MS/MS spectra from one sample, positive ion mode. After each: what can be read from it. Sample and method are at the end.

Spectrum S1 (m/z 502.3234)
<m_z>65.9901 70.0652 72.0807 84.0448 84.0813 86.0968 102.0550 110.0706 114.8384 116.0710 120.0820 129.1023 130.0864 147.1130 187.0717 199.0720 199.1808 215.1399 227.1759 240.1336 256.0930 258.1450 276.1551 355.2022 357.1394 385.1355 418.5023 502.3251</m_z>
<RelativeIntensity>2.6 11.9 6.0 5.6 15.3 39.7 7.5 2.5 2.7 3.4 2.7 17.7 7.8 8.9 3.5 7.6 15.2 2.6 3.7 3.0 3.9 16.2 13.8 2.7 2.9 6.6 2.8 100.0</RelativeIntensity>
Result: C23H44N5O7+; most likely C23H43N5O7 as [M+H]+. No structure assigned. (p = 0.88). Observed at 253 s. Energy setting: 30.
Peak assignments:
- 502.3251 C23H44N5O7+ precursor
- 355.2022 C21H27N2O3+
- 276.1551 C11H22N3O5+
- 258.1450 C11H20N3O4+
- 256.0930 C10H14N3O5+
- 240.1336 C11H18N3O3+
- 227.1759 C12H23N2O2+
- 215.1399 C10H19N2O3+
- 199.1808 C11H23N2O+
- 199.0720 C8H11N2O4+
- 187.0717 C7H11N2O4+
- 147.1130 C6H15N2O2+
- 130.0864 C6H12NO2+
- 129.1023 C6H13N2O+
- 116.0710 C5H10NO2+
- 110.0706 C5H8N3+
- 102.0550 C4H8NO2+
- 86.0968 C5H12N+
- 84.0813 C5H10N+
- 84.0448 C4H6NO+
- 72.0807 C4H10N+
- 70.0652 C4H8N+

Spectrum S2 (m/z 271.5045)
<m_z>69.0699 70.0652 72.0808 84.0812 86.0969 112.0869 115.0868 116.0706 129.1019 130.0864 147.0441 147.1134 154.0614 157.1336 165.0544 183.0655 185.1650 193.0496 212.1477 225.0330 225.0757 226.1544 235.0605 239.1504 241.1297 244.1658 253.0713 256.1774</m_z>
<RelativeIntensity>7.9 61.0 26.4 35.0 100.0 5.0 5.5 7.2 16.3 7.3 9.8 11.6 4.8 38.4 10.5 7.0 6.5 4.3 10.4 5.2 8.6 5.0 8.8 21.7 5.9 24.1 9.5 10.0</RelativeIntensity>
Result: Fragments with one fitting formula: 70.0652 C4H8N+, 69.0699 C5H9+. Possible markers: 70.0652 (proline immonium). The spectrum may be mixed. Observed at 265 s. Energy setting: 30.

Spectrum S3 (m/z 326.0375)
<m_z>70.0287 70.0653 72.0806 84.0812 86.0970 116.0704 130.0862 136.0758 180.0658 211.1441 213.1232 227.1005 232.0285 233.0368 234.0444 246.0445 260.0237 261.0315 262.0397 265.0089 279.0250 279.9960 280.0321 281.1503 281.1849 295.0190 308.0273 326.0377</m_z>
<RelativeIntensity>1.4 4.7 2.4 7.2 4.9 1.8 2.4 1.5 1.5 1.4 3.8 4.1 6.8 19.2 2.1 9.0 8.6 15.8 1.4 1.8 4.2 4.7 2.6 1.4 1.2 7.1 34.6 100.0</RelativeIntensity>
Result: [M+H]+ of C11H11N5O3S2, probably Urothion, CSc1c(C(O)CO)sc2nc3nc(N)[nH]c(=O)c3nc12. (p = 0.76). Observed at 274 s. Energy setting: 30.
Structure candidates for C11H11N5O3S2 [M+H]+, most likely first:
- Urothion, CSc1c(C(O)CO)sc2nc3nc(N)[nH]c(=O)c3nc12 0.76
- not listed 0.24
Peak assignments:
- 326.0377 C11H12N5O3S2+ precursor
- 308.0273 C11H10N5O2S2+ (H2O lost)
- 295.0190 C10H9N5O2S2+•
- 280.0321 C10H10N5OS2+ (CH2O2 lost)
- 279.9960 C9H6N5O2S2+ (C2H6O lost)
- 279.0250 C10H9N5OS2+•
- 261.0315 C10H7N5O2S+•
- 260.0237 C10H6N5O2S+ (CH6OS lost)
- 246.0445 C10H8N5OS+ (CH4O2S lost)
- 234.0444 C9H8N5OS+ (C2H4O2S lost)
- 233.0368 C9H7N5OS+•
- 232.0285 C9H6N5OS+ (C2H6O2S lost)
- 180.0658 C9H10NO3+
- 136.0758 C8H10NO+
- 70.0653 C4H8N+
- 70.0287 C3H4NO+

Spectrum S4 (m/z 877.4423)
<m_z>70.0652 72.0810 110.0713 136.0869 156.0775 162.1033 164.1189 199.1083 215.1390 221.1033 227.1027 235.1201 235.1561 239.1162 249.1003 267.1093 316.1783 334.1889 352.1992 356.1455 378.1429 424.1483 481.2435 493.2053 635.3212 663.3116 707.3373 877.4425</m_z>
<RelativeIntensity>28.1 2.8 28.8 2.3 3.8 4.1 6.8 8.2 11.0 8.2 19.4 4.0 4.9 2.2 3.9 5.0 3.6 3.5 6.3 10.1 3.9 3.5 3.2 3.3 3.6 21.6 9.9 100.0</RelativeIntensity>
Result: Fragments with one fitting formula: 164.1189 C9H14N3+, 136.0869 C7H10N3+, 110.0713 C5H8N3+, 72.0810 C4H10N+, 70.0652 C4H8N+. Possible markers: 110.0713 (histidine immonium), 70.0652 (proline immonium). Observed at 307 s. Energy setting: 30.

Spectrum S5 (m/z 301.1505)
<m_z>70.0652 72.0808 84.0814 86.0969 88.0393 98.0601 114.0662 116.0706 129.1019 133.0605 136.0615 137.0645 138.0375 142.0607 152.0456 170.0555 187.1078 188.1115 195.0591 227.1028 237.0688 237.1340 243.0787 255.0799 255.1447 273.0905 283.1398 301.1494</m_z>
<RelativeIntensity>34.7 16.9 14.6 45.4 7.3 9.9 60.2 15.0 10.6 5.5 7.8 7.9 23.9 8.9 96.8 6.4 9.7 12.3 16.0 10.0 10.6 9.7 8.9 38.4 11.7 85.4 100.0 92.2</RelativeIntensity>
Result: Losses from the precursor: H2O to 283.1398. Fragments with one fitting formula: 152.0456 C6H6N3O2+, 136.0615 C5H6N5+, 129.1019 C6H13N2O+, 116.0706 C5H10NO2+, 114.0662 C4H8N3O+, 98.0601 C5H8NO+, 88.0393 C3H6NO2+, 86.0969 C5H12N+, 72.0808 C4H10N+, 70.0652 C4H8N+. Possible markers: 86.0969 (leucine or isoleucine immonium), 70.0652 (proline immonium). The spectrum may be mixed. Observed at 267 s. Energy setting: 30.

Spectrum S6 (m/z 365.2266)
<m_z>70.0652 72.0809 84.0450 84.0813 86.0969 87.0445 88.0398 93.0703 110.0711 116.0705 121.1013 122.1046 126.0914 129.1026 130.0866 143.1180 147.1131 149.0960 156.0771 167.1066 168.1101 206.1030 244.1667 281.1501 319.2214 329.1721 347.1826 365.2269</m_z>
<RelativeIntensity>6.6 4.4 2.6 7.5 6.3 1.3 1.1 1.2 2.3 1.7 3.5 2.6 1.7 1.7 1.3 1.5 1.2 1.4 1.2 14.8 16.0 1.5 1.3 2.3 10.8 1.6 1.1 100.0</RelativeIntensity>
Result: Tentative composition C19H30N3O4+. What was isolated is the M+1 isotope of that ion. (p = 0.68). Observed at 253 s. Energy setting: 30.

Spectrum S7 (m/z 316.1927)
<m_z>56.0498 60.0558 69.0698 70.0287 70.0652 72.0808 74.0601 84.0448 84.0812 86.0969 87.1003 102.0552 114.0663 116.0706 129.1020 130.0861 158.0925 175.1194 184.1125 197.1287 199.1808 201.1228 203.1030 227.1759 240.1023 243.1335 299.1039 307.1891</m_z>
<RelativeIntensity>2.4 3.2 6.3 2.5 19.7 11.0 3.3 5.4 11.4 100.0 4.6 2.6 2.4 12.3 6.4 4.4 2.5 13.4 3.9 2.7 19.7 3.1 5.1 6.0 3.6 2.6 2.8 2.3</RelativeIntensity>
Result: Fragments with one fitting formula: 116.0706 C5H10NO2+, 86.0969 C5H12N+, 84.0812 C5H10N+, 84.0448 C4H6NO+, 72.0808 C4H10N+, 70.0652 C4H8N+, 69.0698 C5H9+. Possible markers: 86.0969 (leucine or isoleucine immonium), 70.0652 (proline immonium). Observed at 287 s. Energy setting: 30.

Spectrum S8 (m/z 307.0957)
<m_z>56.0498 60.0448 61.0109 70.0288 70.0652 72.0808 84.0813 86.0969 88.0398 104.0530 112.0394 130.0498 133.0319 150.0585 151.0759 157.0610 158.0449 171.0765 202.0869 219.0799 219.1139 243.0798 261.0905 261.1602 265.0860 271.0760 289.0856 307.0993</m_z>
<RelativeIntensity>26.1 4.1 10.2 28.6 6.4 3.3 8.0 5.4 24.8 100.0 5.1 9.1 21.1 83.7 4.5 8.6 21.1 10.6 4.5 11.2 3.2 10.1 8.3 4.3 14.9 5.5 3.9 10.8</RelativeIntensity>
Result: Tentatively CSCCC(NC(=O)C(CC(=O)O)NC(C)=O)C(=O)O or a related isomer (C11H18N2O6S, [M+H]+). (p = 0.66). Observed at 270 s. Energy setting: 30.
Structure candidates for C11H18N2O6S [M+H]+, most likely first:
- CSCCC(NC(=O)C(CC(=O)O)NC(C)=O)C(=O)O 0.66
- not listed 0.34
Peak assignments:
- 307.0993 C11H19N2O6S+ precursor
- 265.0860 C9H17N2O5S+ (C2H2O lost)
- 261.0905 C10H17N2O4S+ (CH2O2 lost)
- 243.0798 C10H15N2O3S+ (CH2O2 + H2O lost)
- 219.0799 C8H15N2O3S+ (C3H4O3 lost)
- 171.0765 C7H11N2O3+
- 158.0449 C6H8NO4+
- 157.0610 C6H9N2O3+
- 151.0759 C9H11O2+
- 150.0585 C5H12NO2S+
- 133.0319 C5H9O2S+
- 130.0498 C5H8NO3+
- 112.0394 C5H6NO2+
- 104.0530 C4H10NS+
- 88.0398 C3H6NO2+
- 86.0969 C5H12N+
- 84.0813 C5H10N+
- 70.0652 C4H8N+
- 70.0288 C3H4NO+
- 61.0109 C2H5S+
- 60.0448 C2H6NO+
- 56.0498 C3H6N+

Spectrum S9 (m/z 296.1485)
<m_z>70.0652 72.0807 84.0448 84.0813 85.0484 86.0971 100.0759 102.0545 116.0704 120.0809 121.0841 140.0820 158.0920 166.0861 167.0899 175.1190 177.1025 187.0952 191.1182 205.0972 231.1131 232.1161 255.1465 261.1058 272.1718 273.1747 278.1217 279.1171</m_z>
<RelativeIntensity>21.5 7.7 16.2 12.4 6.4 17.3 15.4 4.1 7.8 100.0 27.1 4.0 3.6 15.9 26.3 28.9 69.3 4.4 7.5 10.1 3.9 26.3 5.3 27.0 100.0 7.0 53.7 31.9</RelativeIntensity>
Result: Fragments with one fitting formula: 120.0809 C8H10N+, 116.0704 C5H10NO2+, 100.0759 C5H10NO+, 84.0813 C5H10N+, 84.0448 C4H6NO+, 72.0807 C4H10N+, 70.0652 C4H8N+. Possible markers: 120.0809 (phenylalanine immonium), 84.0448 (glutamate or glutamine fragment), 70.0652 (proline immonium). The spectrum may be mixed. Observed at 303 s. Energy setting: 30.

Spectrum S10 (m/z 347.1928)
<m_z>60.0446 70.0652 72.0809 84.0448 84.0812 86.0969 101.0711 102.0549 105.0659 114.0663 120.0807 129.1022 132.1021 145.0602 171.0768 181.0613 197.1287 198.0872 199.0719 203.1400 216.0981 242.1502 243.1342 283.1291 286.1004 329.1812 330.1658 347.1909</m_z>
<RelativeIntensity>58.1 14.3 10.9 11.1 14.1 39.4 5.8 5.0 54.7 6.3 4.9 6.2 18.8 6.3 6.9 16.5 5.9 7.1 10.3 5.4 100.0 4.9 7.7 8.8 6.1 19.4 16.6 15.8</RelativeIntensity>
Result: Tentatively Ser-Gln-Ile, CCC(C)C(NC(=O)C(CCC(N)=O)NC(=O)C(N)CO)C(=O)O or a related isomer (C14H26N4O6, [M+H]+). (p = 0.52). Observed at 249 s. Energy setting: 30.
Structure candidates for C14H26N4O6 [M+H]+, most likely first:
- Ser-Gln-Ile, CCC(C)C(NC(=O)C(CCC(N)=O)NC(=O)C(N)CO)C(=O)O 0.13
- Ser-Gln-Leu, CC(C)CC(NC(=O)C(CCC(N)=O)NC(=O)C(N)CO)C(=O)O 0.10
- not listed 0.77
Peak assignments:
- 347.1909 C14H27N4O6+ precursor
- 330.1658 C14H24N3O6+ (NH3 lost)
- 283.1291 C13H19N2O5+ (CH8N2O lost)
- 243.1342 C11H19N2O4+
- 242.1502 C11H20N3O3+
- 216.0981 C8H14N3O4+
- 203.1400 C9H19N2O3+
- 199.0719 C8H11N2O4+
- 198.0872 C8H12N3O3+
- 197.1287 C10H17N2O2+
- 181.0613 C8H9N2O3+
- 171.0768 C7H11N2O3+
- 145.0602 C5H9N2O3+
- 132.1021 C6H14NO2+
- 129.1022 C6H13N2O+
- 120.0807 C8H10N+
- 114.0663 C4H8N3O+
- 105.0659 C3H9N2O2+
- 102.0549 C4H8NO2+
- 101.0711 C4H9N2O+
- 86.0969 C5H12N+
- 84.0812 C5H10N+
- 84.0448 C4H6NO+
- 72.0809 C4H10N+
- 70.0652 C4H8N+
- 60.0446 C2H6NO+

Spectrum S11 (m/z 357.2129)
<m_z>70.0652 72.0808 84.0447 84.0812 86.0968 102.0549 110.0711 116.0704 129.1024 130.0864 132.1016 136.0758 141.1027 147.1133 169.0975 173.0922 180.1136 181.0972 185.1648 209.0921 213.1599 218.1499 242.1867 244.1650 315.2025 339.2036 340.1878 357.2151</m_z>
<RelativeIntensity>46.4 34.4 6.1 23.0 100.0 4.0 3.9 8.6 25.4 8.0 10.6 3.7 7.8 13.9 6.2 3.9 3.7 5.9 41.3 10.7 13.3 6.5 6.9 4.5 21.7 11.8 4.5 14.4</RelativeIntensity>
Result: Tentatively Gln-Leu-Pro, CC(C)CC(NC(=O)C(N)CCC(N)=O)C(=O)N1CCCC1C(=O)O or a related isomer (C16H28N4O5, [M+H]+). (p = 0.50). Observed at 277 s. Energy setting: 30.
Peak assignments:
- 357.2151 C16H29N4O5+ precursor
- 340.1878 C16H26N3O5+ (NH3 lost)
- 339.2036 C16H27N4O4+ (H2O lost)
- 315.2025 C14H27N4O4+ (C2H2O lost)
- 244.1650 C11H22N3O3+
- 242.1867 C12H24N3O2+
- 218.1499 C9H20N3O3+
- 213.1599 C11H21N2O2+
- 209.0921 C10H13N2O3+
- 185.1648 C10H21N2O+
- 181.0972 C9H13N2O2+
- 169.0975 C8H13N2O2+
- 147.1133 C6H15N2O2+
- 141.1027 C7H13N2O+
- 132.1016 C6H14NO2+
- 130.0864 C6H12NO2+
- 129.1024 C6H13N2O+
- 116.0704 C5H10NO2+
- 86.0968 C5H12N+
- 84.0812 C5H10N+
- 84.0447 C4H6NO+
- 72.0808 C4H10N+
- 70.0652 C4H8N+

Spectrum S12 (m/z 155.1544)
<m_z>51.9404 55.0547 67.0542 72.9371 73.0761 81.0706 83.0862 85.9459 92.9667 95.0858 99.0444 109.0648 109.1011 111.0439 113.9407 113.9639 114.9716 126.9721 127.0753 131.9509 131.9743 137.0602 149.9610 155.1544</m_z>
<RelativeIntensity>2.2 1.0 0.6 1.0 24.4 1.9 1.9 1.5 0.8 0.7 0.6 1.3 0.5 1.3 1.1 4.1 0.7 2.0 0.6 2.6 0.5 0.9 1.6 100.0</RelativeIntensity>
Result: Tentative composition C9H19N2+. (p = 0.63). Observed at 314 s. Energy setting: 30.
Peak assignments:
- 155.1544 C9H19N2+ precursor
- 83.0862 C6H11+ (C3H8N2 lost)
- 81.0706 C6H9+ (C3H10N2 lost)
- 73.0761 C3H9N2+ (C6H10 lost)
- 55.0547 C4H7+

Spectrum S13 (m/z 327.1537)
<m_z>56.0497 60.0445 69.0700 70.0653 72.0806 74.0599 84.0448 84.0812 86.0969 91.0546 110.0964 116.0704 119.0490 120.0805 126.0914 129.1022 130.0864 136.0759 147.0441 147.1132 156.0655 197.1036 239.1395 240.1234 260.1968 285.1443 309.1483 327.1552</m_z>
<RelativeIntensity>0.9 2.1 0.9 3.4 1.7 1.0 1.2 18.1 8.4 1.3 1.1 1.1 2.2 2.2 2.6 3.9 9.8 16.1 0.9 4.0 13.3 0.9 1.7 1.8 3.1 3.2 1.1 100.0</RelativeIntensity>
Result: Tentative composition C15H23N2O6+. (p = 0.60). Observed at 242 s. Energy setting: 30.
Peak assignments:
- 327.1552 C15H23N2O6+ precursor
- 285.1443 C13H21N2O5+ (C2H2O lost)
- 240.1234 C12H18NO4+ (C3H5NO2 lost)
- 239.1395 C12H19N2O3+ (C3H4O3 lost)
- 156.0655 C7H10NO3+
- 147.1132 C6H15N2O2+
- 147.0441 C9H7O2+
- 136.0759 C8H10NO+
- 130.0864 C6H12NO2+
- 129.1022 C6H13N2O+
- 126.0914 C7H12NO+
- 120.0805 C8H10N+
- 119.0490 C8H7O+
- 116.0704 C5H10NO2+
- 110.0964 C7H12N+
- 91.0546 C7H7+
- 86.0969 C5H12N+
- 84.0812 C5H10N+
- 84.0448 C4H6NO+
- 74.0599 C3H8NO+
- 72.0806 C4H10N+
- 70.0653 C4H8N+
- 69.0700 C5H9+
- 60.0445 C2H6NO+
- 56.0497 C3H6N+

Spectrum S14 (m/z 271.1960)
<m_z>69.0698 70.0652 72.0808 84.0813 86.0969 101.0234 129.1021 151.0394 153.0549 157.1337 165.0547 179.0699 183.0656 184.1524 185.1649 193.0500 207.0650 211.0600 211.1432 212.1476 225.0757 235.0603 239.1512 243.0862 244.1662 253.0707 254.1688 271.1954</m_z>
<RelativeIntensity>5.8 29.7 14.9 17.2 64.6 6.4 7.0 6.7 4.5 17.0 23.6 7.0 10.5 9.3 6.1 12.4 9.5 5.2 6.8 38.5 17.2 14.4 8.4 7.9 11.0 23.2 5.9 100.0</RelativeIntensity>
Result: Composition C12H24N5O2+; not identified further. What was isolated is the M+1 isotope of that ion. The spectrum may be mixed. Observed at 263 s. Energy setting: 30.

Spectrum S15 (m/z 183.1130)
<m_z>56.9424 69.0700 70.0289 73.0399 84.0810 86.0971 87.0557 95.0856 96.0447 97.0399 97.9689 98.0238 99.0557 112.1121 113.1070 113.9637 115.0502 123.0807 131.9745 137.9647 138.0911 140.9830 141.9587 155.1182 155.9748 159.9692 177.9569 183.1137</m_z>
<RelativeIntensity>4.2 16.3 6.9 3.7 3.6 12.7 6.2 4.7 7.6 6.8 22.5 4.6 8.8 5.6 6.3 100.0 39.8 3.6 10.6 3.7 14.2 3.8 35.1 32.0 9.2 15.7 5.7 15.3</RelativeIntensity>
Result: Composition C9H15N2O2+; not identified further. Possibly formed in the source. Some main peaks are unassigned, so the spectrum may be mixed. The spectrum may be mixed. Observed at 310 s. Energy setting: 30.

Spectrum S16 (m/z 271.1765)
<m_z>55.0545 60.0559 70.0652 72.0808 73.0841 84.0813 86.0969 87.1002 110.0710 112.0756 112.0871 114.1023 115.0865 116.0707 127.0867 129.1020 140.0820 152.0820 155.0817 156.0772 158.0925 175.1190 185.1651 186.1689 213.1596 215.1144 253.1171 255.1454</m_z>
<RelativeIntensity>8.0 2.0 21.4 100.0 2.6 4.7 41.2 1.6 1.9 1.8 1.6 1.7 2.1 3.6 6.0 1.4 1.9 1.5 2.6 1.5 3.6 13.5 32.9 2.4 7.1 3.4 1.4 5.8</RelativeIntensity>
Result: Tentative composition C12H23N4O3+. (p = 0.81). Observed at 269 s. Energy setting: 30.
Peak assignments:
- 255.1454 C11H19N4O3+ (CH4 lost)
- 213.1596 C11H21N2O2+ (CH2N2O lost)
- 185.1651 C10H21N2O+ (C2H2N2O2 lost)
- 175.1190 C6H15N4O2+ (C6H8O lost)
- 127.0867 C6H11N2O+
- 86.0969 C5H12N+
- 84.0813 C5H10N+
- 72.0808 C4H10N+
- 70.0652 C4H8N+
- 55.0545 C4H7+

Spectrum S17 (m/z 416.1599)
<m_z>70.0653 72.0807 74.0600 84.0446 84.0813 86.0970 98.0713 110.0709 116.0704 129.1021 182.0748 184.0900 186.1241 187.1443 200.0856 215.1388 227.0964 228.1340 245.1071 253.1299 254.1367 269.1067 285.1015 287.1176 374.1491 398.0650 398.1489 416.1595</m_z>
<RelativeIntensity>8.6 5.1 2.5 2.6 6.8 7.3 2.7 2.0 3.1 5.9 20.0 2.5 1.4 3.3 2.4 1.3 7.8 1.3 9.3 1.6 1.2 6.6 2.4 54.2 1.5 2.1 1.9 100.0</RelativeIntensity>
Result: Likely iron adduct ion: FeC17H32N2O6+. (p = 0.58). Observed at 289 s. Energy setting: 30.

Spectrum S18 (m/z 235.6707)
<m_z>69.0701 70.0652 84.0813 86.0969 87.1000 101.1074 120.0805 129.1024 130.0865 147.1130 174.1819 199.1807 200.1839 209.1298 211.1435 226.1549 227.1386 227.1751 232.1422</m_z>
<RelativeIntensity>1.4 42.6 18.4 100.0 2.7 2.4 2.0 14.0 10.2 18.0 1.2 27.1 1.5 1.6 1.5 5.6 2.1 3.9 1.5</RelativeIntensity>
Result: No confident match or formula. Observed at 314 s. Energy setting: 30.

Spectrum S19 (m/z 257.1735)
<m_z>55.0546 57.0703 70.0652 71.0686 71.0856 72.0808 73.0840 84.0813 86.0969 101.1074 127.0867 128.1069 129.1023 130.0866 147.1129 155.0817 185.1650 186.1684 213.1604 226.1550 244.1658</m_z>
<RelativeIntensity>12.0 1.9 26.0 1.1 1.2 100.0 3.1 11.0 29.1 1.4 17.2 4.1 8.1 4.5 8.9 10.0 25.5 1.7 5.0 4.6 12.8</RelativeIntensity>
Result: Fragments with one fitting formula: 86.0969 C5H12N+, 84.0813 C5H10N+, 72.0808 C4H10N+, 70.0652 C4H8N+, 55.0546 C4H7+. Possible markers: 86.0969 (leucine or isoleucine immonium), 70.0652 (proline immonium). Observed at 248 s. Energy setting: 30.

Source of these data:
Instrument: Thermo Q Exactive Orbitrap
Study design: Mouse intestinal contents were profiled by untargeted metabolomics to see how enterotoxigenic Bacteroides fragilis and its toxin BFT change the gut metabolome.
Run type: pooled QC
Sample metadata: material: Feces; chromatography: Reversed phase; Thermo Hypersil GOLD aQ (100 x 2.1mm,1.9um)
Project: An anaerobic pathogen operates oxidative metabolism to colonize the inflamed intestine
